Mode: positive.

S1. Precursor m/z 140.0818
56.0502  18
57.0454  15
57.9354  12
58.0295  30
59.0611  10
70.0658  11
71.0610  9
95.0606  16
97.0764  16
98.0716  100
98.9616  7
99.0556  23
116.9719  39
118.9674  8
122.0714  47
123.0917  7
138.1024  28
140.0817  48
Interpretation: C6H10N3O+; most likely C6H9N3O as [M+H]+. No structure assigned. Retention time: 4.4 min.

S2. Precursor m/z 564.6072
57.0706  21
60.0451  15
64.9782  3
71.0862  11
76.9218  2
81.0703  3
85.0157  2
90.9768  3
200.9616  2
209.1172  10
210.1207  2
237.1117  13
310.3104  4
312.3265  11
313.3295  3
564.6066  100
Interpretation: Main product ions: 312.3265 C20H42NO+, 60.0451 C2H6NO+, 57.0706 C4H9+. Best ion formula, uncertain: C38H78NO+. Retention time: 4.4 min.

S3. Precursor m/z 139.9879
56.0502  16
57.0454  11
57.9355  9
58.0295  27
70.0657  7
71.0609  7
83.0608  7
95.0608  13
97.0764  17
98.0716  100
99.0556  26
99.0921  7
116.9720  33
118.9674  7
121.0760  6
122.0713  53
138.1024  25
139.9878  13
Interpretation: Not annotated. Retention time: 4.4 min.

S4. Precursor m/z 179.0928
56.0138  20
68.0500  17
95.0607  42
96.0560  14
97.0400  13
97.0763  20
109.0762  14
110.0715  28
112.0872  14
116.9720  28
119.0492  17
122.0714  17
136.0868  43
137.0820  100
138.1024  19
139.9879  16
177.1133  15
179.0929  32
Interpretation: C8H11N4O+; most likely C8H10N4O as [M+H]+. No structure assigned. Retention time: 4.4 min.

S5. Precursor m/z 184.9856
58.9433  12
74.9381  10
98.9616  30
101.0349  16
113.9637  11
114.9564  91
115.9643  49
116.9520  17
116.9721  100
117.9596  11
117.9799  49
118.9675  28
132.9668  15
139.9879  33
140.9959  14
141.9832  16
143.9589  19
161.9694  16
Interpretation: Reads as inorganic or metal-containing ion. Retention time: 4.4 min.

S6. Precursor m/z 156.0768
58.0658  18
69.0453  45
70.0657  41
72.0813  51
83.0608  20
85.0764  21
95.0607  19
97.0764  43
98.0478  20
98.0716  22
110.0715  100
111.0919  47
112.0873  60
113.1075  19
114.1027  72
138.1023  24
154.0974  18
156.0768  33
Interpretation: Fragments: 112.0873 C5H10N3+, 110.0715 C5H8N3+, 97.0764 C5H9N2+, 72.0813 C4H10N+, 70.0657 C4H8N+, 69.0453 C3H5N2+. Tentatively histidine, NC(Cc1c[nH]cn1)C(=O)O (C6H9N3O2, [M+H]+). Retention time: 4.4 min.
Ranked candidates for C6H9N3O2 [M+H]+: histidine, NC(Cc1c[nH]cn1)C(=O)O (0.65); other (0.35)

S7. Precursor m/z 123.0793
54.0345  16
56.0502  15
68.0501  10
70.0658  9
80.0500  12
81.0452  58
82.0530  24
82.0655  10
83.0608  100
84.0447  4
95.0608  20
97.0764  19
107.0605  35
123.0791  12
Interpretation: Small ions: 107.0605 C6H7N2+, 83.0608 C4H7N2+, 81.0452 C4H5N2+. Retention time: 4.4 min.

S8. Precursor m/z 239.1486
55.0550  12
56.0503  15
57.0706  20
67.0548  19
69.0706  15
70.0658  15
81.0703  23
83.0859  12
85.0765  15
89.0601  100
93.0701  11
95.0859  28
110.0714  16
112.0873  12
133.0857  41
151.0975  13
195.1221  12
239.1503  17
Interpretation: Small ions: 133.0857 C6H13O3+, 95.0859 C7H11+, 89.0601 C4H9O2+. Retention time: 4.4 min.

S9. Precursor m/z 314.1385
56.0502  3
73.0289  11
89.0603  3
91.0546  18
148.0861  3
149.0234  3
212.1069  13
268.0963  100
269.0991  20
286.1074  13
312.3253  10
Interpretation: Main product ions: 286.1074 C16H16NO4+, 268.0963 C16H14NO3+, 212.1069 C14H14NO+, 91.0546 C7H7+. [M+H]+ of C18H19NO4, probably Coumarin 314, CCOC(=O)c1cc2cc3c4c(c2oc1=O)CCCN4CCC3. Retention time: 4.5 min.
Ranked candidates for C18H19NO4 [M+H]+: Coumarin 314, CCOC(=O)c1cc2cc3c4c(c2oc1=O)CCCN4CCC3 (0.80); other (0.20)

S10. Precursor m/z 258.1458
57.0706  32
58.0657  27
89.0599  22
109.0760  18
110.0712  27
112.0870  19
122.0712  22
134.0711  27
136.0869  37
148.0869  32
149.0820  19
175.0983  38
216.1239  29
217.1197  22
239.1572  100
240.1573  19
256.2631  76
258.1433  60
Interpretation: Losses from the precursor: C6H10O4 to 112.0870. Small ions: 136.0869 C7H10N3+, 122.0712 C6H8N3+, 110.0712 C5H8N3+. Retention time: 4.5 min.

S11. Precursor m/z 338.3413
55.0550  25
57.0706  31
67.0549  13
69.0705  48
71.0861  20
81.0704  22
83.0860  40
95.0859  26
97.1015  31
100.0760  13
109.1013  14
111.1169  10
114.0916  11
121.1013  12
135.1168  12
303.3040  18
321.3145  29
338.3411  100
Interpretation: Fragment formulas: 83.0860 C6H11+, 69.0705 C5H9+. C22H44NO+; most likely C22H43NO as [M+H]+. No structure assigned. Retention time: 4.5 min.

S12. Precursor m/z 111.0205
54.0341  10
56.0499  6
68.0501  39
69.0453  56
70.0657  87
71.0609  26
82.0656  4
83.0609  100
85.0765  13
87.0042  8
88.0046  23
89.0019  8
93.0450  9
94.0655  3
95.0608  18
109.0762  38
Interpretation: No annotation. Retention time: 4.5 min.

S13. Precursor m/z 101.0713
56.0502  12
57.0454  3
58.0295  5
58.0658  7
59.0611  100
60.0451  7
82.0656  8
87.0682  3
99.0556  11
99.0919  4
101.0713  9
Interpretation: Assigned ions: 60.0451 C2H6NO+, 59.0611 C2H7N2+, 58.0658 C3H8N+, 56.0502 C3H6N+. C4H9N2O+; most likely C4H8N2O as [M+H]+. No structure assigned. Retention time: 4.5 min.

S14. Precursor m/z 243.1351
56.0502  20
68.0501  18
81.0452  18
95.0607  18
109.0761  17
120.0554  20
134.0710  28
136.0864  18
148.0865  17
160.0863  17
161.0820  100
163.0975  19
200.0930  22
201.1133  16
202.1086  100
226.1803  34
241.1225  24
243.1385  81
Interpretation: Small ions: 161.0820 C8H9N4+, 134.0710 C7H8N3+, 120.0554 C6H6N3+. Retention time: 4.5 min.

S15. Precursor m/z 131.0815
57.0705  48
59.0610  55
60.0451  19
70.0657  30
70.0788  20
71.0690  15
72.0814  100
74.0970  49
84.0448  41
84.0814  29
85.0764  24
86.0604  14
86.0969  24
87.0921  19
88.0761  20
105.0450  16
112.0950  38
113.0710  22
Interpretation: C5H11N2O2+; most likely C5H10N2O2 as [M+H]+. No structure assigned. Retention time: 4.5 min.

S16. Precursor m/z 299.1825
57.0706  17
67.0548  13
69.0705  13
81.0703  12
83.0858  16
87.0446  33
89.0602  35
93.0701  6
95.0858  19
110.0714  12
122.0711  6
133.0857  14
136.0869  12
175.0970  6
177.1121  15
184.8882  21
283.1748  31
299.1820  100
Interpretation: Best ion formula, uncertain: C14H28NaO5+. Retention time: 4.5 min.
Ranked candidates for C14H28O5 [M+Na]+: 2,3,14-trihydroxytetradecanoic acid, O=C(O)C(O)C(O)CCCCCCCCCCCO (0.19); other (0.81)

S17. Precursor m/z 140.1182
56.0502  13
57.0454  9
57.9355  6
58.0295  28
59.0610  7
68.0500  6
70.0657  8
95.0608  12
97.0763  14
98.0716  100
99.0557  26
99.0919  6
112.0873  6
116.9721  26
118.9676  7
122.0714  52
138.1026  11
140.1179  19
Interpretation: Fragment formulas: 98.0716 C4H8N3+, 97.0763 C5H9N2+, 56.0502 C3H6N+. C7H14N3+; most likely C7H13N3 as [M+H]+. No structure assigned. Retention time: 4.5 min.

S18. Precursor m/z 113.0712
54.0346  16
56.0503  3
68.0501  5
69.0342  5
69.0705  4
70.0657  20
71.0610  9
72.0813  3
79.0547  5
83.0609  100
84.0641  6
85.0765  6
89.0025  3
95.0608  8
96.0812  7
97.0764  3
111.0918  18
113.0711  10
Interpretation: Peaks explained: 95.0608 C5H7N2+, 85.0765 C4H9N2+, 83.0609 C4H7N2+, 71.0610 C3H7N2+, 70.0657 C4H8N+, 54.0346 C3H4N+. C5H9N2O+; most likely C5H8N2O as [M+H]+. No structure assigned. Retention time: 4.5 min.
Ranked candidates for C5H8N2O [M+H]+: 2H-pyrimidin-1-ylmethanol, OCN1C=CC=NC1 (0.05); 3-(2-oxoethylamino)propanenitrile, N#CCCNCC=O (0.05); other (0.90)

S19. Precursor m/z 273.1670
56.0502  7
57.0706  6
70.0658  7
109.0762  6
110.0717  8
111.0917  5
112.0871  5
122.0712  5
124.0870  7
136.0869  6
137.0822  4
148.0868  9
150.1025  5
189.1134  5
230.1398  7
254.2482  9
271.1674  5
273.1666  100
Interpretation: Small ions: 148.0868 C8H10N3+, 124.0870 C6H10N3+, 110.0717 C5H8N3+. Retention time: 4.6 min.

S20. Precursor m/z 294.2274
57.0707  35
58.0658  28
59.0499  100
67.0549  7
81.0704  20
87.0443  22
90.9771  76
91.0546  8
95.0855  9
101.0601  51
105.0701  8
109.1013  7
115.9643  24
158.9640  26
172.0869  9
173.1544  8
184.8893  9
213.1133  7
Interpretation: Best ion formula, uncertain: C14H32NO5+. A better scan would help confirm this. Retention time: 4.6 min.

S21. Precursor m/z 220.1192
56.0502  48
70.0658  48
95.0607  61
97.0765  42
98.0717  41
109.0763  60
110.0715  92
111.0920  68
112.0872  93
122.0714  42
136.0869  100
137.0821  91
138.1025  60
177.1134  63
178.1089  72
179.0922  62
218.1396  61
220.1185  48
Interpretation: Fragments: 137.0821 C6H9N4+, 136.0869 C7H10N3+, 112.0872 C5H10N3+, 110.0715 C5H8N3+. Best ion formula, uncertain: C10H14N5O+. Retention time: 4.6 min.

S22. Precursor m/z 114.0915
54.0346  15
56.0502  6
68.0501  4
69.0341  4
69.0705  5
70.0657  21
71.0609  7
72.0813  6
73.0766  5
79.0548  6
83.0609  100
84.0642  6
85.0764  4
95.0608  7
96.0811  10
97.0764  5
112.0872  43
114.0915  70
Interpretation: C6H12NO+; most likely C6H11NO as [M+H]+. No structure assigned. Much of the strong signal is not assigned to this ion. Retention time: 4.6 min.

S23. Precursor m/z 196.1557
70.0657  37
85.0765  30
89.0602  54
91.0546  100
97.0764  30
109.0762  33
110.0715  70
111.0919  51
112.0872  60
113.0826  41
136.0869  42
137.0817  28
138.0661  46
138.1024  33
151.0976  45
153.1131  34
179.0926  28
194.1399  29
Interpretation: Best ion formula, uncertain: C9H18N5+. A better scan would help confirm this. Retention time: 4.6 min.

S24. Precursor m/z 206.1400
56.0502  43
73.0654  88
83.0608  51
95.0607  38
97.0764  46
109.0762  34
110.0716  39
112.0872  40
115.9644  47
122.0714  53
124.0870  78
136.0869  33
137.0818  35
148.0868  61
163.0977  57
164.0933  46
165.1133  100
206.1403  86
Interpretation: The ion is C10H16N5+. A better scan would help confirm this. Retention time: 4.6 min.

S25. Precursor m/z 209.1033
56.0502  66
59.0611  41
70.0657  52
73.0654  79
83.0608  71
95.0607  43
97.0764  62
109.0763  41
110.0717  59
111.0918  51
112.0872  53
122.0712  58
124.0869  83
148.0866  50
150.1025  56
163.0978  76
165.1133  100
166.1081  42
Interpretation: Best ion formula, uncertain: C9H13N4O2+. A better scan would help confirm this. Retention time: 4.6 min.

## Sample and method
Organism or sample type: Mus musculus
Instrument: Q Exactive
Run type: standard
Method: C8 column, positive mode, Q Exactive
Data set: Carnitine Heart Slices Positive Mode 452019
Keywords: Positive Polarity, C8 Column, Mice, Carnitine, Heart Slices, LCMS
